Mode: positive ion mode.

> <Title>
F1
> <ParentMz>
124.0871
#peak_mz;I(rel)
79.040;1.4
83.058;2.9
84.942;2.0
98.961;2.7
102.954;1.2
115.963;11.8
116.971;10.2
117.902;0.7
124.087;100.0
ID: Best ion formula, uncertain: C6H10N3+. A better scan would help confirm this. RT 8.3 min.

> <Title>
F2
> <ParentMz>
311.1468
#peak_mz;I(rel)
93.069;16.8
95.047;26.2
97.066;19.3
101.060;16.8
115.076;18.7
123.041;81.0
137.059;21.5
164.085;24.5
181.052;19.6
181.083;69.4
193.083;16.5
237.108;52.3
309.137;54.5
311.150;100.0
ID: Low-mass fragments fit 115.076 C6H11O2+, 101.060 C5H9O2+, 97.066 C6H9O+, 93.069 C7H9+. No confident formula. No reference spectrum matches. RT 8.6 min.

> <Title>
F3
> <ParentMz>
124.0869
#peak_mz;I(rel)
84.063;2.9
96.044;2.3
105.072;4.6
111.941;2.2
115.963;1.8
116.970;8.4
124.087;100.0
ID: Best ion formula, uncertain: C6H10N3+. RT 8.9 min.

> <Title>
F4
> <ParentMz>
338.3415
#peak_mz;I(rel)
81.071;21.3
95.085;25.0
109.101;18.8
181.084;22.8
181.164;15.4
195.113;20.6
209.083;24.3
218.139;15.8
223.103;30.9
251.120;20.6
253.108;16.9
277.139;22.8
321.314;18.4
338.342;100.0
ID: Best ion formula, uncertain: C22H44NO+. A better scan would help confirm this. Some main peaks are unassigned, so the spectrum may be mixed. RT 8.3 min.

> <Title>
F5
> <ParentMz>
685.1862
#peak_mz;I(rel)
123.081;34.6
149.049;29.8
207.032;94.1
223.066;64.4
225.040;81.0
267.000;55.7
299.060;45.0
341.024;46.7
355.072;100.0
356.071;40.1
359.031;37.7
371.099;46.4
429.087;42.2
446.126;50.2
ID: No confident formula. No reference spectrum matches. RT 8.3 min.

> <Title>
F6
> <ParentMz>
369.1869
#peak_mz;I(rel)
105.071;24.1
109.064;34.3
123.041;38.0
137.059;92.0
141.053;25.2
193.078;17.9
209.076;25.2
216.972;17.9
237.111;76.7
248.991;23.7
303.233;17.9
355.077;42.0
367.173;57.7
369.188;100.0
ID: No confident formula. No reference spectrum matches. RT 8.8 min.

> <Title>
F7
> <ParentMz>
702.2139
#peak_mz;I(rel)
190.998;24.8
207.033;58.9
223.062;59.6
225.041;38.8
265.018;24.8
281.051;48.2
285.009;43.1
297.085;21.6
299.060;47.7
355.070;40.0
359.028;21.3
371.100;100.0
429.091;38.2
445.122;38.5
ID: No confident formula. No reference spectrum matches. RT 8.3 min.

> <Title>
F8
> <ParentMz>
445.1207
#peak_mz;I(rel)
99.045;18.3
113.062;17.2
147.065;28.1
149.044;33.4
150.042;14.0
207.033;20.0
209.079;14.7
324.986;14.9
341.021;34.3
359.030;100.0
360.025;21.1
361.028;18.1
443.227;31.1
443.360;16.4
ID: Best ion formula, uncertain: C23H20F3N2O2S+. This ion alone may not settle the call. RT 8.3 min.
Assigned peaks: 99.045 C5H7O2+; 147.065 C7H12FS+; 149.044 C6H10FOS+; 150.042 C7H6N2O2+•; 341.021 C17H7F2N2O2S+; 361.028 C17H8F3N2O2S+ (C6H12 lost)

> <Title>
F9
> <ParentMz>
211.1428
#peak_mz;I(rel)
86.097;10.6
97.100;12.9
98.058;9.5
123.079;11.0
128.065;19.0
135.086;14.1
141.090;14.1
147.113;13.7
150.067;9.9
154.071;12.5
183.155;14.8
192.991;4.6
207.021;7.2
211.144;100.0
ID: Low-mass fragments fit 147.113 C6H15N2O2+, 86.097 C5H12N+. No confident formula. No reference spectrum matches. RT 8.1 min.

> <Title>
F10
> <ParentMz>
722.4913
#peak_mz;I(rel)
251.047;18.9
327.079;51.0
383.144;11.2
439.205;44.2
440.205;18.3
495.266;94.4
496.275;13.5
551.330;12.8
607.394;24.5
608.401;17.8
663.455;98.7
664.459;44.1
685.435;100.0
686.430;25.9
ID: Best ion formula, uncertain: C44H69NO5P+. RT 8.6 min.
Assigned peaks: 251.047 C12H12O4P+; 327.079 C18H16O4P+; 439.205 C26H32O4P+; 495.266 C30H40O4P+; 496.275 C30H41O4P+•; 551.330 C34H48O4P+; 607.394 C38H56O4P+; 663.455 C42H64O4P+ (C2H5NO lost)

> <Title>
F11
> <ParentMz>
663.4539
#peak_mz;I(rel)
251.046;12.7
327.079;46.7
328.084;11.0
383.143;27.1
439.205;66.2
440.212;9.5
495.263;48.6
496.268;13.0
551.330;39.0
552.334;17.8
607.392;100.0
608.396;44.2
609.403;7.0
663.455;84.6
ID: [M+H]+ of C42H63O4P, probably Tris(2,4-di-tert-butylphenyl)phosphate, CC(C)(C)c1ccc(OP(=O)(Oc2ccc(C(C)(C)C)cc2C(C)(C)C)Oc2ccc(C(C)(C)C)cc2C(C)(C)C)c(C(C)(C)C)c1. Class: Organic phosphoric acids and derivatives. RT 8.5 min.
Assigned peaks: 251.046 C12H12O4P+; 383.143 C22H24O4P+; 439.205 C26H32O4P+; 551.330 C34H48O4P+; 607.392 C38H56O4P+ (C4H8 lost); 663.455 precursor
Structure candidates for C42H63O4P [M+H]+, most likely first: Tris(2,4-di-tert-butylphenyl)phosphate, CC(C)(C)c1ccc(OP(=O)(Oc2ccc(C(C)(C)C)cc2C(C)(C)C)Oc2ccc(C(C)(C)C)cc2C(C)(C)C)c(C(C)(C)C)c1 (0.81); other (0.19)

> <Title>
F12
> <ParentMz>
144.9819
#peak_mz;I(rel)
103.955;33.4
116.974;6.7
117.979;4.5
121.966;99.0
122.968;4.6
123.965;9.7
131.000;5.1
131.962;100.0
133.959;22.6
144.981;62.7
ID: Reads as inorganic or metal-containing ion. RT 8.9 min.

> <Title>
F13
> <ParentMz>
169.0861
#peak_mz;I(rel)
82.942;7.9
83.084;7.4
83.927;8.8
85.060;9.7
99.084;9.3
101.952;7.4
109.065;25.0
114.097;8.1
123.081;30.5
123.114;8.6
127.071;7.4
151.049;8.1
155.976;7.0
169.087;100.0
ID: C9H13O3+; most likely C9H12O3 as [M+H]+. No structure assigned. RT 8.8 min.

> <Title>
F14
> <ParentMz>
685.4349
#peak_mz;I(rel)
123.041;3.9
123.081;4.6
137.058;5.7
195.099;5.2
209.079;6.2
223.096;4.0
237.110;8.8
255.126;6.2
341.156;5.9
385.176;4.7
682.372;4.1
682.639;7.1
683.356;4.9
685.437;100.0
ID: Best ion formula, uncertain: C42H63NaO4P+. This ion alone may not settle the call. RT 8.5 min.

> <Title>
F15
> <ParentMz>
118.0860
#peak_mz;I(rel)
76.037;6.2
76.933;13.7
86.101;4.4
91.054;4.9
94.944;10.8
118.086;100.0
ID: Composition C5H12NO2+; not identified further. A better scan would help confirm this. RT 8.6 min.

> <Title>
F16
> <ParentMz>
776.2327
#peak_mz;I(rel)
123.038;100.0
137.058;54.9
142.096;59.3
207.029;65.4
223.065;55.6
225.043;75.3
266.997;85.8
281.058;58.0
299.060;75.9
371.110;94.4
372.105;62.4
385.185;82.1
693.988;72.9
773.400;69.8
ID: Reads as siloxane background ion. A better scan would help confirm this. RT 8.8 min.

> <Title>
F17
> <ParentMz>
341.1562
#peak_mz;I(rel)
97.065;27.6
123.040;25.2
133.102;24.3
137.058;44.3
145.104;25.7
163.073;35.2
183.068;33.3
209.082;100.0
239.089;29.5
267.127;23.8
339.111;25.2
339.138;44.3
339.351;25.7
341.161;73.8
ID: Low-mass fragments fit 133.102 C10H13+. No confident formula. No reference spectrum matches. RT 8.7 min.

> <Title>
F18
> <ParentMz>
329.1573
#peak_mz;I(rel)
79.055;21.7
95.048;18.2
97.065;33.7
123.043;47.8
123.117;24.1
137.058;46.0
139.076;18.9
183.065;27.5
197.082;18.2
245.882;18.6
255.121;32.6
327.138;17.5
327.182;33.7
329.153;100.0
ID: Low-mass fragments fit 123.117 C9H15+, 79.055 C6H7+. No confident formula. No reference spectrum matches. RT 8.7 min.

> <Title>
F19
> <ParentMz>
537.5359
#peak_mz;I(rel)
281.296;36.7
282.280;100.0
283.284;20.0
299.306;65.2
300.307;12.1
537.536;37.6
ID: [M+H]+ of C34H68N2O2; a weak lead is N-[2-(hexadecanoylamino)ethyl]hexadecanamide, CCCCCCCCCCCCCCCC(=O)NCCNC(=O)CCCCCCCCCCCCCCC or something close to it. Class: Fatty Acyls. RT 8.2 min.
Assigned peaks: 281.296 C18H37N2+; 282.280 C18H36NO+; 299.306 C18H39N2O+; 537.536 precursor
Structure candidates for C34H68N2O2 [M+H]+, most likely first: N-[2-(hexadecanoylamino)ethyl]hexadecanamide, CCCCCCCCCCCCCCCC(=O)NCCNC(=O)CCCCCCCCCCCCCCC (0.66); other (0.34)

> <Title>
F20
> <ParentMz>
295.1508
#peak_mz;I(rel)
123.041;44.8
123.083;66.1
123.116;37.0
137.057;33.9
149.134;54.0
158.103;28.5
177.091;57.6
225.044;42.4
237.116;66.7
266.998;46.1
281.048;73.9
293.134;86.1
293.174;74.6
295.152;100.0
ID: No confident formula. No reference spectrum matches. RT 8.5 min.

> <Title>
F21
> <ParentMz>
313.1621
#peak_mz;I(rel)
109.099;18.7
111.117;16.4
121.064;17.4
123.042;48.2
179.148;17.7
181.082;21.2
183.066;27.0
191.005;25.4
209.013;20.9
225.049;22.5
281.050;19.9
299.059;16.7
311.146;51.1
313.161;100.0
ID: Low-mass fragments fit 111.117 C8H15+. No confident formula. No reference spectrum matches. RT 8.8 min.

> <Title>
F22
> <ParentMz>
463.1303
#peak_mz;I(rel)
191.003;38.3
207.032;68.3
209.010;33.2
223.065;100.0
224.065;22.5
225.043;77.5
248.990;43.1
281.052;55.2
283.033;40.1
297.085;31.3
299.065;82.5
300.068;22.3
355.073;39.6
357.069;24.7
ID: No confident formula. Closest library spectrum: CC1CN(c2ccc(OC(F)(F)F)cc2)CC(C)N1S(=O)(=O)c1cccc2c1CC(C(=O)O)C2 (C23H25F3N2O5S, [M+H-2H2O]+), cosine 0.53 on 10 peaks; too weak to name it. RT 8.4 min.

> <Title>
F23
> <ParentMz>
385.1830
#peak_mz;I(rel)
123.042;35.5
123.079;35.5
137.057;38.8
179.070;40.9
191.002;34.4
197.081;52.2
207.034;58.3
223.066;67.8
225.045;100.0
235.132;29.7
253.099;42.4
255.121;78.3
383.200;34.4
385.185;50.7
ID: Reads as siloxane background ion. A better scan would help confirm this. RT 8.6 min.

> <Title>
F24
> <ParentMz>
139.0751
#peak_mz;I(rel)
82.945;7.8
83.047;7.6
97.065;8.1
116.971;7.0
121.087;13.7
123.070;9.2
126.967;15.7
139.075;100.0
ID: Composition C8H11O2+; not identified further. A better scan would help confirm this. RT 8.8 min.

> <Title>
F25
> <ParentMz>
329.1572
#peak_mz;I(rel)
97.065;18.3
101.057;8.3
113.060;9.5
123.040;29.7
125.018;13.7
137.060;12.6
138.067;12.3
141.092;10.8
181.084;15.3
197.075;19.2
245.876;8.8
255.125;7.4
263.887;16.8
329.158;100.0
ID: No confident formula. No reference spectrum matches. RT 8.2 min.

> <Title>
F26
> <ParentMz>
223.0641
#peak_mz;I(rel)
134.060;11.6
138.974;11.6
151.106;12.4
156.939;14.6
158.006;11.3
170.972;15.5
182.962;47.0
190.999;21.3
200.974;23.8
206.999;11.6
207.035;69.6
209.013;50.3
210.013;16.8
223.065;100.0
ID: Best ion formula, uncertain: C9H19S3+. A better scan would help confirm this. Some main peaks are unassigned, so the spectrum may be mixed. RT 8.4 min.

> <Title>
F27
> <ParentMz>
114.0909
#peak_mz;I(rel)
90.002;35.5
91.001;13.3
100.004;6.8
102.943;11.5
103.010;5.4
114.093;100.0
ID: Composition C6H12NO+; not identified further. A better scan would help confirm this. RT 8.9 min.

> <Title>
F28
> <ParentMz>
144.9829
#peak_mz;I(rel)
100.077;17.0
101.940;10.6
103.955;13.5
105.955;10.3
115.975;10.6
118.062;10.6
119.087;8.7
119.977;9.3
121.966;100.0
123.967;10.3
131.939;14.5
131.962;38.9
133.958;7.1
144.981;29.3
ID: Best ion formula, uncertain: C5H2N2NaS+. A better scan would help confirm this. Some main peaks are unassigned, so the spectrum may be mixed. RT 8.3 min.

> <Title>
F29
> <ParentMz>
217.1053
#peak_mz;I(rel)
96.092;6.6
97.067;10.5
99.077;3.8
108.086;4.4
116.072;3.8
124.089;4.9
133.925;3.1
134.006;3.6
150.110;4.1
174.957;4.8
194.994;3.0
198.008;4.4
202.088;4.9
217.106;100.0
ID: No confident formula. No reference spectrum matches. RT 8.6 min.

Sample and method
Organism or sample type: Eggerthella sinensis
Acquired on: maXis
Preparation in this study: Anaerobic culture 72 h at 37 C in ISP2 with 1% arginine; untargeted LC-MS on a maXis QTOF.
Medium: ISP2 with 1% arginine
Strain: DSM16107
Setting: anaerobic, 37 C
Method: maXis
Time: 72 h
Data set: UCSF E lenta cultures of 30 isolates
Keywords: culture
